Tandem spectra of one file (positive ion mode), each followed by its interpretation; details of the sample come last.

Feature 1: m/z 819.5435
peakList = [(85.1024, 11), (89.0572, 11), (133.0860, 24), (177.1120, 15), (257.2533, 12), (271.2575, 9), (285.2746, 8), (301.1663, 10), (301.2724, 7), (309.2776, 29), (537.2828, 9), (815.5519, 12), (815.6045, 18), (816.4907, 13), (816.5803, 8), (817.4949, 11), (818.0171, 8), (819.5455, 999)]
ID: Low-mass fragments fit 133.0860 C6H13O3+. Observed at 7.2 min.

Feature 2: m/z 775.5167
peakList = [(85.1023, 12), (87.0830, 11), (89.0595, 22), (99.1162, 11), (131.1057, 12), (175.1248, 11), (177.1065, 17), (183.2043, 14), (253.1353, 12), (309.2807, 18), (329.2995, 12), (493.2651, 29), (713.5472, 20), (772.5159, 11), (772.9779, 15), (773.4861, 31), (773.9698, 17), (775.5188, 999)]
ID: Low-mass fragments fit 99.1162 C7H15+, 89.0595 C4H9O2+. Observed at 7.2 min.

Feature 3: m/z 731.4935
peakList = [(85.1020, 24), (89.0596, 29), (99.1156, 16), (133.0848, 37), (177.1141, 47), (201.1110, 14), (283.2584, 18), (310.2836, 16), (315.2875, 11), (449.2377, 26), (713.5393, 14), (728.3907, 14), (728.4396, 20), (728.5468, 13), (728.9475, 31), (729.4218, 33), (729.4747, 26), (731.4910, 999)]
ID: Best ion formula, uncertain: C39H71O12+. Observed at 7.2 min.

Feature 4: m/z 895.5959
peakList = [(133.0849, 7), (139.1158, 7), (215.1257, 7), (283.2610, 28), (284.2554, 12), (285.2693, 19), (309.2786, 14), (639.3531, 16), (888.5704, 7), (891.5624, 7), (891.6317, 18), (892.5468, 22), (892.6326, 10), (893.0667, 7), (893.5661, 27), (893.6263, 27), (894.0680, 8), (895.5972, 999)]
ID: Best ion formula, uncertain: C44H88NaO16+. Another ion of the same compound would help confirm this. Observed at 7.3 min.

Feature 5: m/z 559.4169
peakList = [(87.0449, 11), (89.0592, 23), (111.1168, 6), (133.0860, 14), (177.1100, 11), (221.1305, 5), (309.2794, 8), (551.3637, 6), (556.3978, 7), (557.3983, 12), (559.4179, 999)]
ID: Likely formula C29H60O8 ([M+Na]+, ion C29H60NaO8+). This scan alone may not settle the call. Observed at 7.3 min.
Fragment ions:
- 87.0449: C4H7O2+
- 111.1168: C8H15+
- 559.4179: precursor
Ranked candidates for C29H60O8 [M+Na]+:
- 0.08 CCCCCCCCCCCCCCCOCCOCCOCCOCCOCCOCCOCCO
- 0.06 CCCCCCCCCCCCOCCOCCOCCOCCOCCCCCOCCOCCO
- 0.86 other

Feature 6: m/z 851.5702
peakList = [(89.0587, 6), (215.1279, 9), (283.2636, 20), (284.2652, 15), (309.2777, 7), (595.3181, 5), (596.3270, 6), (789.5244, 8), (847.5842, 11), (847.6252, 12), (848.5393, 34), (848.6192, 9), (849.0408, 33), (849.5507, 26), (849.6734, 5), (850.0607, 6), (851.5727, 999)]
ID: Best ion formula, uncertain: C42H84NaO15+. Another ion of the same compound would help confirm this. Observed at 7.3 min.

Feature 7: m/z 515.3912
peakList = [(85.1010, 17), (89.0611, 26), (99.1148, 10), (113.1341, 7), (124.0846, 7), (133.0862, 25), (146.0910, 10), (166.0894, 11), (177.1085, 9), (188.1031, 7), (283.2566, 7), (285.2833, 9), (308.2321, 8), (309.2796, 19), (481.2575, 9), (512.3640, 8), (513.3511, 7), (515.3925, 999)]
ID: Best ion formula, uncertain: C27H56NaO7+. This scan alone may not settle the call. Observed at 7.3 min.

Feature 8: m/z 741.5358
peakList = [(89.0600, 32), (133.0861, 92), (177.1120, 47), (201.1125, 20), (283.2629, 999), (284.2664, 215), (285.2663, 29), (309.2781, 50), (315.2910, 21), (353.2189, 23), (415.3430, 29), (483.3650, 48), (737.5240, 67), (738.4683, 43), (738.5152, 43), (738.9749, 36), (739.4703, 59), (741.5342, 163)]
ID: [M+H]+ of C38H76O13; a weak lead is CCCCCCCCCCCCCCCC(=O)OCCOCCOCCOCCOCCOCCOCCOCCOCCOCCOCCO or something close to it. Observed at 7.3 min.
Fragment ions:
- 133.0861: C6H13O3+
- 177.1120: C8H17O4+
- 283.2629: C18H35O2+
- 309.2781: C20H37O2+
- 741.5342: precursor
Ranked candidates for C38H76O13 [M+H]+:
- 0.66 CCCCCCCCCCCCCCCC(=O)OCCOCCOCCOCCOCCOCCOCCOCCOCCOCCOCCO
- 0.34 other

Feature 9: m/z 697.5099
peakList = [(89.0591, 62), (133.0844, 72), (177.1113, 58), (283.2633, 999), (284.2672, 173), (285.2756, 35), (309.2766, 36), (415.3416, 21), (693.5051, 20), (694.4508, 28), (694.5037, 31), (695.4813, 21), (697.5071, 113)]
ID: Best ion formula, uncertain: C36H73O12+. Another ion of the same compound would help confirm this. Observed at 7.3 min.
Fragment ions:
- 89.0591: C4H9O2+
- 177.1113: C8H17O4+
- 283.2633: C18H35O2+
- 697.5071: precursor

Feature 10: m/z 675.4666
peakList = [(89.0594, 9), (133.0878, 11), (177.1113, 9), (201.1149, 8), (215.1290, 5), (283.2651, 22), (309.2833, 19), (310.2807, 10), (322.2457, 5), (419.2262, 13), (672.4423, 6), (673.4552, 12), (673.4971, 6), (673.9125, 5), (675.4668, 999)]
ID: Best ion formula, uncertain: C34H68NaO11+. This scan alone may not settle the call. Observed at 7.3 min.

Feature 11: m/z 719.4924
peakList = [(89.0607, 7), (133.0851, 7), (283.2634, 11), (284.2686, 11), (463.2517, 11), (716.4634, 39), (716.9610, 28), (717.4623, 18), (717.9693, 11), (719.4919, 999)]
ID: Best ion formula, uncertain: C36H72NaO12+. Observed at 7.3 min.

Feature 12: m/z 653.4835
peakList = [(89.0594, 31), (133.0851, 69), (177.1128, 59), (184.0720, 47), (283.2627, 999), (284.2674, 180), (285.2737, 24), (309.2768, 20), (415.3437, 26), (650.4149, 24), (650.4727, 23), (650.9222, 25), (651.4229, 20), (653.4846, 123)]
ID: Best ion formula, uncertain: C34H69O11+. This scan alone may not settle the call. Observed at 7.4 min.
Fragment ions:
- 133.0851: C6H13O3+
- 177.1128: C8H17O4+
- 283.2627: C18H35O2+
- 653.4846: precursor
Ranked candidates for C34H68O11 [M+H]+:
- 0.10 CCCCCCCCCCCCCCCC(=O)OCCOCCOCCOCCOCCOCCOCCOCCOCCO
- 0.90 other

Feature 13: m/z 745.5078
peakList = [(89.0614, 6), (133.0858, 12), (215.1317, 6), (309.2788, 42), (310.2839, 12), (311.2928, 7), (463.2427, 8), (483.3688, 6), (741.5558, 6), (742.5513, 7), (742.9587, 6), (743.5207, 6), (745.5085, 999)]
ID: Best ion formula, uncertain: C38H74NaO12+. Observed at 7.4 min.
Fragment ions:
- 133.0858: C6H13O3+
- 309.2788: C20H37O2+
- 311.2928: C20H39O2+
- 483.3688: C28H51O6+
- 745.5085: precursor
Ranked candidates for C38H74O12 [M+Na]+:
- 0.22 CCCCCCCCC=CCCCCCCCC(=O)OCCOCCOCCOCCOCCOCCOCCOCCOCCOCCO (in silico)
- 0.78 other

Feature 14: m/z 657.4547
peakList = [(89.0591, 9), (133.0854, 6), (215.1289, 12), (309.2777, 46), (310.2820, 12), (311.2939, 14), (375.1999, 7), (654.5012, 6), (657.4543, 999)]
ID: [M+Na]+ of C34H66O10; a weak lead is CCCCCCCCC=CCCCCCCCC(=O)OCCOCCOCCOCCOCCOCCOCCOCCO or something close to it. Observed at 7.5 min.
Fragment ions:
- 309.2777: C20H37O2+
- 311.2939: C20H39O2+
- 657.4543: precursor
Ranked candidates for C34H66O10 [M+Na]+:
- 0.69 CCCCCCCCC=CCCCCCCCC(=O)OCCOCCOCCOCCOCCOCCOCCOCCO
- 0.31 other

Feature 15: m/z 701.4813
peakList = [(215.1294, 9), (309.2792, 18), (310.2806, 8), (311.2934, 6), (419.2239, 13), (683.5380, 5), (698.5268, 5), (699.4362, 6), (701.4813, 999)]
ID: [M+Na]+ of C36H70O11; a weak lead is CCCCCCCCC=CCCCCCCCC(=O)OCCOCCOCCOCCOCCOCCOCCOCCOCCO or something close to it. Observed at 7.5 min.
Fragment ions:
- 309.2792: C20H37O2+
- 311.2934: C20H39O2+
- 419.2239: C18H36NaO9+
- 701.4813: precursor
Ranked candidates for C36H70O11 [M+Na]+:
- 0.52 CCCCCCCCC=CCCCCCCCC(=O)OCCOCCOCCOCCOCCOCCOCCOCCOCCO
- 0.48 other

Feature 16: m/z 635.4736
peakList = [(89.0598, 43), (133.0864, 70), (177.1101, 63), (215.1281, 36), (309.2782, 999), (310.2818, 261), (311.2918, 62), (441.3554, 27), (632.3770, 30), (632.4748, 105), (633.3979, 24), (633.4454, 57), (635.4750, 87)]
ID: [M+H]+ of C34H66O10; a weak lead is CCCCCCCCC=CCCCCCCCC(=O)OCCOCCOCCOCCOCCOCCOCCOCCO or something close to it. Observed at 7.5 min.
Fragment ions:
- 309.2782: C20H37O2+
- 635.4750: precursor
Ranked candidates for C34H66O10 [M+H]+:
- 0.54 CCCCCCCCC=CCCCCCCCC(=O)OCCOCCOCCOCCOCCOCCOCCOCCO
- 0.46 other

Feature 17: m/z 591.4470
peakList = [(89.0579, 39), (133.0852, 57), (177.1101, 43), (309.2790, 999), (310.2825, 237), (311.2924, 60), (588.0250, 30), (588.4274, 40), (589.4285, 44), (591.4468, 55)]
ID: Likely formula C32H62O9 ([M+H]+, ion C32H63O9+). Class: Fatty Acyls. Observed at 7.5 min.
Fragment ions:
- 309.2790: C20H37O2+
- 591.4468: precursor
Ranked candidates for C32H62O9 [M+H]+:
- 0.18 CCCCCCCCC=CCCCCCCCC(=O)OCCOCCOCCOCCOCCOCCOCCO (in silico)
- 0.82 other

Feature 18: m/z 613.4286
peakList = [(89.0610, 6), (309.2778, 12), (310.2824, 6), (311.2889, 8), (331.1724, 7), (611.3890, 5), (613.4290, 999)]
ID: Likely formula C32H62O9 ([M+Na]+, ion C32H62NaO9+). Observed at 7.5 min.

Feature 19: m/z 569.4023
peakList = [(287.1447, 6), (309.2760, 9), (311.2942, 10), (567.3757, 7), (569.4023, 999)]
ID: Best ion formula, uncertain: C30H58NaO8+. Observed at 7.5 min.
Fragment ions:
- 287.1447: C12H24NaO6+
- 309.2760: C18H38NaO2+
- 311.2942: C20H39O2+
- 569.4023: precursor
Ranked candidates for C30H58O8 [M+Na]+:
- 0.37 CCCCCCCCC=CCCCCCCCC(=O)OCCOCCOCCOCCOCCOCCO
- 0.63 other

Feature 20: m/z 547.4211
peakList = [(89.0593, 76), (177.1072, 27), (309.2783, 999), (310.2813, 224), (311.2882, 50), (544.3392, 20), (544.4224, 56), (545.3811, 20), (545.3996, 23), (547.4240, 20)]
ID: [M+H]+ of C30H58O8; a weak lead is CCCCCCCCC=CCCCCCCCC(=O)OCCOCCOCCOCCOCCOCCO or something close to it. Class: Fatty Acyls. Observed at 7.5 min.
Fragment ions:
- 309.2783: C20H37O2+
- 547.4240: precursor
Ranked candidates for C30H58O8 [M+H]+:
- 0.54 CCCCCCCCC=CCCCCCCCC(=O)OCCOCCOCCOCCOCCOCCO
- 0.46 other

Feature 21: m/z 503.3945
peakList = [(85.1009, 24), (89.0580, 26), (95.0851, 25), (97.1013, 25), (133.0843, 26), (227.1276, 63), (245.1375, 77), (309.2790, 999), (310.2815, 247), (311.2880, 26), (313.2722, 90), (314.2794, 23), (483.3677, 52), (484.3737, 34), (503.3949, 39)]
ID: Likely formula C28H54O7 ([M+H]+, ion C28H55O7+). Observed at 7.5 min.
Fragment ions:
- 227.1276: C12H19O4+
- 245.1375: C12H21O5+
- 309.2790: C20H37O2+
- 313.2722: C19H37O3+
- 503.3949: precursor

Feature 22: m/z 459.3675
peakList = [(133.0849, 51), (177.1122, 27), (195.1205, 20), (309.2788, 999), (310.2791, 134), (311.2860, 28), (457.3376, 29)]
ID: Tentatively the lipid FA 18:1 ester of tetraethylene glycol (C26H50O6, [M+H]+). Observed at 7.6 min.
Fragment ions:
- 309.2788: C20H37O2+

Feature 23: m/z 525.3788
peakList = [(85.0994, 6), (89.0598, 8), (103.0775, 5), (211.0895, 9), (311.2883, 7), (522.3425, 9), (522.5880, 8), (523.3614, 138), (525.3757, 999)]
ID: Best ion formula, uncertain: C28H54NaO7+. This scan alone may not settle the call. Observed at 7.6 min.

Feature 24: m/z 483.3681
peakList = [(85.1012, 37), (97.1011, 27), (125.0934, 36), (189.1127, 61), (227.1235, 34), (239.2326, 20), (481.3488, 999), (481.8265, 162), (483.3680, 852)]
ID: Best ion formula, uncertain: C28H51O6+. This scan alone may not settle the call. Observed at 7.6 min.

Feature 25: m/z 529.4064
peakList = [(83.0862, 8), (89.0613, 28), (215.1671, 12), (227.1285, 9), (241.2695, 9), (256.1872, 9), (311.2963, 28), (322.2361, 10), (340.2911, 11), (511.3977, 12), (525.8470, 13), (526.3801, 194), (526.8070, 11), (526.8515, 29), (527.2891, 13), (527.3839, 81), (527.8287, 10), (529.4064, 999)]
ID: Best ion formula, uncertain: C28H58NaO7+. Another ion of the same compound would help confirm this. Observed at 7.6 min.
